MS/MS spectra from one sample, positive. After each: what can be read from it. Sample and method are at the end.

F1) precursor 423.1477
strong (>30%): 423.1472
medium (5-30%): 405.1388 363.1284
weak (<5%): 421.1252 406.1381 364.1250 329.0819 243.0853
Ion formula C15H28NaO12+; adduct and structure open. This scan alone may not settle the call. RT 19 s.

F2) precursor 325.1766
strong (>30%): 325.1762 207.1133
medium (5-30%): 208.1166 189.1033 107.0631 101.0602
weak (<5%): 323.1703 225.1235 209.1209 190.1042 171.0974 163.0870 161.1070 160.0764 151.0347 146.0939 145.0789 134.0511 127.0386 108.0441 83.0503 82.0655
Ion formula probably C16H25N2O5+. This scan alone may not settle the call. (p = 0.64). RT 138 s.
Assigned peaks: 101.0602 = C5H9O2+; 189.1033 = C11H13N2O+ (C5H12O4 lost); 207.1133 = C11H15N2O2+ (C5H10O3 lost); 225.1235 = C11H17N2O3+ (C5H8O2 lost)

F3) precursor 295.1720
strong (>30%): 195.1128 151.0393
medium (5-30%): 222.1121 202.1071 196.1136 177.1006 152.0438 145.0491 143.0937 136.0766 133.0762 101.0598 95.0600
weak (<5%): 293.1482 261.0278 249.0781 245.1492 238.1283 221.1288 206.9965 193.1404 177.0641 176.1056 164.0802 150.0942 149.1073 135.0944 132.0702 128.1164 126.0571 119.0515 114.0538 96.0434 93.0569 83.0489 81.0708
Fragments with one fitting formula: 101.0598 C5H9O2+, 95.0600 C5H7N2+. RT 139 s.

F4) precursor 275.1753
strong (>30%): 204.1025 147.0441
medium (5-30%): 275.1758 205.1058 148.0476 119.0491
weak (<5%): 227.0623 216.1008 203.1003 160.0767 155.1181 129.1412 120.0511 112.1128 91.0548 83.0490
Likely O=C(C=Cc1ccc(O)cc1)NCCCN1CCCC1 (C16H22N2O2, [M+H]+). Likely class: Cinnamic acids and derivatives. (p = 0.74). RT 140 s.
Assigned peaks: 119.0491 = C8H7O+ (piece *C=Cc1ccc(O)cc1); 147.0441 = C9H7O2+ coumaroyl acylium; 204.1025 = C12H14NO2+ (piece *CCCNC(=O)C=Cc1ccc(O)cc1); 275.1758 = C16H23N2O2+ precursor
Chance of each structure for C16H22N2O2 [M+H]+: O=C(C=Cc1ccc(O)cc1)NCCCN1CCCC1 0.74; other 0.26

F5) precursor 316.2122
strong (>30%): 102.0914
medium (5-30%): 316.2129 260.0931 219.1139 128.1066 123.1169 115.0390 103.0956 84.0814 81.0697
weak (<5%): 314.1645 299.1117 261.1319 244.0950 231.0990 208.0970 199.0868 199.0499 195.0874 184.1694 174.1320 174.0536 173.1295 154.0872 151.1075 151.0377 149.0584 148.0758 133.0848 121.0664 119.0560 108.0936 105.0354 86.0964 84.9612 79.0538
C16H30NO5+; most likely C16H29NO5 as [M+H]+. No structure assigned. (p = 0.87). RT 142 s.
Assigned peaks: 81.0697 = C6H9+; 84.0814 = C5H10N+; 102.0914 = C5H12NO+; 115.0390 = C5H7O3+; 123.1169 = C9H15+ (C7H15NO5 lost); 128.1066 = C7H14NO+ (C9H16O4 lost); 316.2129 = C16H30NO5+ precursor
Chance of each structure for C16H29NO5 [M+H]+: COC(=O)CCC(=O)OCCN1C(C)(C)CC(O)CC1(C)C 0.11; CC1(C)CC(OC(=O)CCCC(=O)O)CC(C)(C)N1CCO (in silico) 0.03; COC(=O)CCC(=O)OC1CC(C)(C)N(CCO)C(C)(C)C1 (in silico) 0.03; other 0.83

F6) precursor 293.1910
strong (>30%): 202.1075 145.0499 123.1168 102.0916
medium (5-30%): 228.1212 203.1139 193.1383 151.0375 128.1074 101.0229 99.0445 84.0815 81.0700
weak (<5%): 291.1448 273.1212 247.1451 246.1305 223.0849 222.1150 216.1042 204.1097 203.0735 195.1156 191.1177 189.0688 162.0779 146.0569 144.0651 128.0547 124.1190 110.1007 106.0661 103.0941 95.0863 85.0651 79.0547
Fragments with one fitting formula: 128.1074 C7H14NO+, 123.1168 C9H15+, 102.0916 C5H12NO+, 81.0700 C6H9+. RT 142 s.

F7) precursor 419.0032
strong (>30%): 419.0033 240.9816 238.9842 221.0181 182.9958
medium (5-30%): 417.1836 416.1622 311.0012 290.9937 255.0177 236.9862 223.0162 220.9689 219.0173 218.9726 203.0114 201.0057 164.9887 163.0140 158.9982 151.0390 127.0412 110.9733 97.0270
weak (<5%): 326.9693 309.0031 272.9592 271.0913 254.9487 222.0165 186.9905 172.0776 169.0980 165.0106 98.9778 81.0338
[M+Na]+ of C12H19Cl3O8; probably Sucralose, OCC1OC(OC2(CCl)OC(CCl)C(O)C2O)C(O)C(O)C1Cl or a near isomer. Likely class: Organooxygen compounds. (p = 0.82). RT 147 s.
Assigned peaks: 81.0338 = C5H5O+; 97.0270 = C3H6NaO2+; 151.0390 = C8H7O3+; 163.0140 = C4H9ClNaO3+; 165.0106 = C9H6ClO+; 221.0181 = C6H11ClNaO5+ (C6H8Cl2O3 lost); 223.0162 = C11H8ClO3+ (CH11Cl2NaO5 lost); 238.9842 = C6H10Cl2NaO4+ (C6H9ClO4 lost); 240.9816 = C11H7Cl2O2+ (CH12ClNaO6 lost); 419.0033 = C12H19Cl3NaO8+ precursor
Chance of each structure for C12H19Cl3O8 [M+Na]+: Sucralose, OCC1OC(OC2(CCl)OC(CCl)C(O)C2O)C(O)C(O)C1Cl 0.31; OC1C(CCl)OC(OC2(CCl)OC(CCl)C(O)C2O)C(O)C1O 0.18; OCC1OC(CCl)(OC2OC(CCl)C(Cl)C(O)C2O)C(O)C1O 0.12; OCC1(OC2OC(CCl)C(Cl)C(O)C2O)OC(CCl)C(O)C1O 0.11; CC1(OC2OC(CO)C(Cl)C(O)C2O)OC(C(Cl)Cl)C(O)C1O 0.08; other 0.20

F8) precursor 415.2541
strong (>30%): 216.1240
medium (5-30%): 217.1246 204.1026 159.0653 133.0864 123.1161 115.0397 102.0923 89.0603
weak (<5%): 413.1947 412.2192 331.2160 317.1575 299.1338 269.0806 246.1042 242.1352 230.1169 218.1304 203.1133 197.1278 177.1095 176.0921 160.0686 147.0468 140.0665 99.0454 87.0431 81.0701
Ion formula C18H39O10+; adduct and structure open. Much of the strong signal is not assigned to this ion. RT 150 s.

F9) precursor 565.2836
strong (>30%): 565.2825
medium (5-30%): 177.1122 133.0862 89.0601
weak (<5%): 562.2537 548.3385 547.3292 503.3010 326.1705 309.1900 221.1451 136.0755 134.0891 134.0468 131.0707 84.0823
C24H46NaO13+; most likely C24H46O13 as [M+Na]+. No structure assigned. Another ion of the same compound would help confirm this. (p = 0.81). RT 155 s.
Assigned peaks: 89.0601 = C4H9O2+; 131.0707 = C6H11O3+; 133.0862 = C6H13O3+; 177.1122 = C8H17O4+; 309.1900 = C14H29O7+; 565.2825 = C24H46NaO13+ precursor

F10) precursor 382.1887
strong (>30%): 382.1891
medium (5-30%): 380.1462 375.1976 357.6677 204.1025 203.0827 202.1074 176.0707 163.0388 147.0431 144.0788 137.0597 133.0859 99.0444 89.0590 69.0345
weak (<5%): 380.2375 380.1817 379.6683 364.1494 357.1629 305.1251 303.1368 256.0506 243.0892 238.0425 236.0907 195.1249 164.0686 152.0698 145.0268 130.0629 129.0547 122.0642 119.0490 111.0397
Fragments with one fitting formula: 133.0859 C6H13O3+, 129.0547 C6H9O3+, 99.0444 C5H7O2+. Often a marker: 133.0859 (polyethylene glycol unit); isomers are possible. RT 160 s.

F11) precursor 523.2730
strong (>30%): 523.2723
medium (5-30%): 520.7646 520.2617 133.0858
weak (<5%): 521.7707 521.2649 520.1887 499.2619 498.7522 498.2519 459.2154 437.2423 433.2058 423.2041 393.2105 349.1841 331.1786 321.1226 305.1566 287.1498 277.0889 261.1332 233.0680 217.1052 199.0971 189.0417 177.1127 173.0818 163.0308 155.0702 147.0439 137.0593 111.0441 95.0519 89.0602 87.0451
Ion formula probably C32H35N4O3+. The call may need more than this one scan. RT 161 s.

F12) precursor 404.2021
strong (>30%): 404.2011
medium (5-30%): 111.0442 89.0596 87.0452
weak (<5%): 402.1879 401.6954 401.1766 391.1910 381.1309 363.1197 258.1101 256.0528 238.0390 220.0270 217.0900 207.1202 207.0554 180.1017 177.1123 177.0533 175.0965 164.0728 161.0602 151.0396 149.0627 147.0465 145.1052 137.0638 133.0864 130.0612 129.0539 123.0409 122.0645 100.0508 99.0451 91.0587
Fragments with one fitting formula: 133.0864 C6H13O3+, 111.0442 C6H7O2+, 89.0596 C4H9O2+. Often a marker: 133.0864 (polyethylene glycol unit), 89.0596 (polyethylene glycol unit); isomers are possible. RT 161 s.

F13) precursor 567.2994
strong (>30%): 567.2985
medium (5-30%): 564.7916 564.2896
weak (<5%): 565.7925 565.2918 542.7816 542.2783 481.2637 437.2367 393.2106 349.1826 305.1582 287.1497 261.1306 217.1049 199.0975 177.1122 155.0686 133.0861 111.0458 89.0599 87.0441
Fragments with one fitting formula: 133.0861 C6H13O3+, 89.0599 C4H9O2+, 87.0441 C4H7O2+. Often a marker: 133.0861 (polyethylene glycol unit), 89.0599 (polyethylene glycol unit); isomers are possible. RT 163 s.

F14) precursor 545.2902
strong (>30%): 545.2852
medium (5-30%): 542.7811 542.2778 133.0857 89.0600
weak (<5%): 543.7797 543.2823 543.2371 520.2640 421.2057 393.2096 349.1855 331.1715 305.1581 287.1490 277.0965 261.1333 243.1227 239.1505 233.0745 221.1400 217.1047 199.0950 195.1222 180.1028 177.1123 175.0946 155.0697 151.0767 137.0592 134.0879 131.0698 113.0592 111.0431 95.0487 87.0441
Fragments with one fitting formula: 133.0857 C6H13O3+, 89.0600 C4H9O2+, 87.0441 C4H7O2+. Often a marker: 133.0857 (polyethylene glycol unit), 89.0600 (polyethylene glycol unit); isomers are possible. RT 163 s.

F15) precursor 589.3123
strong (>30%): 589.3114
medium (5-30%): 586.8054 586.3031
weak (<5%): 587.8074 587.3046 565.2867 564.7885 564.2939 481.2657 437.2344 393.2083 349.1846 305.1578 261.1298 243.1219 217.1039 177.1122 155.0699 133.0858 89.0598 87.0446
Fragments with one fitting formula: 133.0858 C6H13O3+, 89.0598 C4H9O2+, 87.0446 C4H7O2+. Often a marker: 133.0858 (polyethylene glycol unit), 89.0598 (polyethylene glycol unit); isomers are possible. RT 164 s.

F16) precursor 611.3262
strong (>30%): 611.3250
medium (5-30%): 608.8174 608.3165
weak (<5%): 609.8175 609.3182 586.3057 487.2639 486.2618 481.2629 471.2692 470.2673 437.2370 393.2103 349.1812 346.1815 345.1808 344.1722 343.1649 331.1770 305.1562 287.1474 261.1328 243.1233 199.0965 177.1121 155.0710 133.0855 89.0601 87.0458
Fragments with one fitting formula: 155.0710 C8H11O3+, 89.0601 C4H9O2+. Often a marker: 89.0601 (polyethylene glycol unit); isomers are possible. RT 164 s.
